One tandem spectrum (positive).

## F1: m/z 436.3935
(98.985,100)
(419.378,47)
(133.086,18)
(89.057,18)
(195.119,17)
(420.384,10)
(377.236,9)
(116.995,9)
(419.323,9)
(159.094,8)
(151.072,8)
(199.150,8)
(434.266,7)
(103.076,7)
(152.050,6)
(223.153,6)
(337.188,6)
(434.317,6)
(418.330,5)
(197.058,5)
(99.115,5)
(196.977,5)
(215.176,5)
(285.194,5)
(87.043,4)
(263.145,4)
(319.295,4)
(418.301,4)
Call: By mass alone: 103.076 C5H11O2+. RT = 8.0 min

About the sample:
Organism: Homo sapiens
Mass spectrometer: maXis impact HD
Extract: 90% ethanol-water
Method: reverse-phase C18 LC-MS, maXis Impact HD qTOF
Material: stool (fecal swab)
Title: American Gut Phase 1 - Metabolomics
